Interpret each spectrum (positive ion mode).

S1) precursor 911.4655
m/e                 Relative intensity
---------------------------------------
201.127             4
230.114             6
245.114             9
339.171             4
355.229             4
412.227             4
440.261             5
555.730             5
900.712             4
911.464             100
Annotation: [M+Na]+ of C46H64N8O10; a weak lead is CCC(C)C(NC(=O)C1CCCN1C(=O)CNC(=O)C1CCCN1C(=O)C(Cc1ccccc1)NC(=O)C1CCCN1C(=O)C(Cc1ccc(O)cc1)NC(=O)C(N)C(C)C)C(=O)O or something close to it. Likely class: Carboxylic acids and derivatives. This ion alone may not settle the call. Retention time: 4.1 min.

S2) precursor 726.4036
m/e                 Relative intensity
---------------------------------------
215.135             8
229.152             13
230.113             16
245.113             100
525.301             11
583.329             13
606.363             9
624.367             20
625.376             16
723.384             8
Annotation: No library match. Formula: undetermined. Retention time: 4.1 min.

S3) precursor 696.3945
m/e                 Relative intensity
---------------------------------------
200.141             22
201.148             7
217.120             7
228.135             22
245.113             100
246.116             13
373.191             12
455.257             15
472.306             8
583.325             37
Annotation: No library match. Formula: undetermined. Retention time: 4.3 min.

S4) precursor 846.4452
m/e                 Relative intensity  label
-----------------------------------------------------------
119.085             68                  C9H11+
120.088             9
133.062             3
135.081             27                  C9H11O+
281.138             14                  C15H21O5+
415.208             76
416.219             11
417.215             3
437.192             100
438.205             3
Annotation: Best ion formula, uncertain: C48H64NO12+. This ion alone may not settle the call. Retention time: 5.9 min.

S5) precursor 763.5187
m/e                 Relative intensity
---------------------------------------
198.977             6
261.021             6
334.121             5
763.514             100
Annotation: Best ion formula, uncertain: C38H76NaO13+. This scan alone may not settle the call. Retention time: 8.5 min.

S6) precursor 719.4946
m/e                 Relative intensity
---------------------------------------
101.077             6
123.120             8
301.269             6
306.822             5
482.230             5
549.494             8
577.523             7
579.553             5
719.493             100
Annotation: Best ion formula, uncertain: C36H72NaO12+. This scan alone may not settle the call. Retention time: 8.5 min.

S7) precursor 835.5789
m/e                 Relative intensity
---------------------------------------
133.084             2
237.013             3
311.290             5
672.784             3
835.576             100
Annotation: Composition C42H84NaO14+; not identified further. This ion alone may not settle the call. Retention time: 9.2 min.

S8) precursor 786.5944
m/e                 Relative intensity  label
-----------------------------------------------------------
133.078             6
140.066             6
176.064             9
178.119             6
184.074             10                  C12H10NO+
236.152             9
237.011             6
311.294             100                 C20H39O2+
312.300             27
399.340             6
Annotation: [M+NH4]+ of C40H80O13; a weak lead is CCCCCCCCCCCCCCCCCC(=O)OCCOCCOCCOCCOCCOCCOCCOCCOCCOCCOCCO or something close to it. This scan alone may not settle the call. Retention time: 9.2 min.
Ranked candidates for C40H80O13 [M+NH4]+: CCCCCCCCCCCCCCCCCC(=O)OCCOCCOCCOCCOCCOCCOCCOCCOCCOCCOCCO 0.60 | not listed 0.40

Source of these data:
Acquired on: maXis
Time: 12 h
Treatment: Cholic acid
Setting: bioreactor
Dataset: Bile Acid Bioreactor Samples
